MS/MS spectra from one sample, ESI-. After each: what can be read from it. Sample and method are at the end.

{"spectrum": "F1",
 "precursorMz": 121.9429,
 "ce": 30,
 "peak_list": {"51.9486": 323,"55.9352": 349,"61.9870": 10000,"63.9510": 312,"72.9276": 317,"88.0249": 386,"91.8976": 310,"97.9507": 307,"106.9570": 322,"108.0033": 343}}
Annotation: Reads as inorganic or metal-containing ion. Retention time: 891 s.

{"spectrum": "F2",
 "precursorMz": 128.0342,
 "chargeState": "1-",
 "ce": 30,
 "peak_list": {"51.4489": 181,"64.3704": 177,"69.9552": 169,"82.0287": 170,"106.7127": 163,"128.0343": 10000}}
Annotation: Composition C5H6NO3-; not identified further. This scan alone may not settle the call. Retention time: 893 s.

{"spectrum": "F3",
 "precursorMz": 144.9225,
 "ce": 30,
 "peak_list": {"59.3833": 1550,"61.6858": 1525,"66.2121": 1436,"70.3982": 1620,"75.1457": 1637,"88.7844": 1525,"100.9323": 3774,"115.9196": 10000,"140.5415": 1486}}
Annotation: Reads as inorganic or metal-containing ion. Retention time: 893 s.

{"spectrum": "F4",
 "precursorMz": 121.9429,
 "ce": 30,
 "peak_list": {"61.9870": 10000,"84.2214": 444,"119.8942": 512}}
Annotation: Reads as inorganic or metal-containing ion. This scan alone may not settle the call. Retention time: 895 s.

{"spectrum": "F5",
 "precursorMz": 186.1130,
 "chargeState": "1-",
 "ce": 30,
 "peak_list": {"97.0648": [442, "C6H9O-"],"115.9198": 581,"125.0961": [7852, "C8H13O-"],"142.1229": [523, "C8H16NO-"],"186.1130": [10000, "precursor"]}}
Annotation: Tentatively 9-amino-9-oxononanoic acid, NC(=O)CCCCCCCC(=O)O (C9H17NO3, [M-H]-). Likely class: Fatty Acyls. Retention time: 895 s.
Candidates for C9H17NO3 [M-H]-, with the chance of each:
  9-amino-9-oxononanoic acid, NC(=O)CCCCCCCC(=O)O, p=0.50
  8-amino-2-methyl-8-oxooctanoic acid, CC(CCCCCC(N)=O)C(=O)O, p=0.04
  something else, p=0.46

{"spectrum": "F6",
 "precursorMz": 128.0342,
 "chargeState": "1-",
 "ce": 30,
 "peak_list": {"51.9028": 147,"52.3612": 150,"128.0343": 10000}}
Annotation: Composition C5H6NO3-; not identified further. This scan alone may not settle the call. Retention time: 896 s.

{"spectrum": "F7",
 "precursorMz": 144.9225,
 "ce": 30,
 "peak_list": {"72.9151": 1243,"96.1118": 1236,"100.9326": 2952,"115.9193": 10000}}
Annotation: Reads as inorganic or metal-containing ion. This scan alone may not settle the call. Retention time: 897 s.

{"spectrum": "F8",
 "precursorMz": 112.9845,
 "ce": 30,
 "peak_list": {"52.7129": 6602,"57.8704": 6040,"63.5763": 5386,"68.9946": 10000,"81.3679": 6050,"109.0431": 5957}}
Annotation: Composition C2F3O2-; not identified further. This scan alone may not settle the call. Much of the strong signal is not assigned to this ion. Retention time: 899 s.

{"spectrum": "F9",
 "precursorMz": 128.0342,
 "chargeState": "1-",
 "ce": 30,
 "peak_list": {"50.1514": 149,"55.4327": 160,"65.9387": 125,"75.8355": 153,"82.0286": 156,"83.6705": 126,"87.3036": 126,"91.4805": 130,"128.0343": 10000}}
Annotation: Composition C5H6NO3-; not identified further. This scan alone may not settle the call. Retention time: 899 s.

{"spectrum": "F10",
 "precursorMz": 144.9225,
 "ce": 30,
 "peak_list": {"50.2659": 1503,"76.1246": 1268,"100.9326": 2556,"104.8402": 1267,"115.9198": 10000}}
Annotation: Reads as inorganic or metal-containing ion. Retention time: 900 s.

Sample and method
Sample origin: Arabidopsis thaliana
Acquired on: Thermo Q Exactive HF hybrid Orbitrap
Method: HILIC amide, negative mode
Material: plant tissue
Study: Arabidopsis Nit1 knockout metabolomics
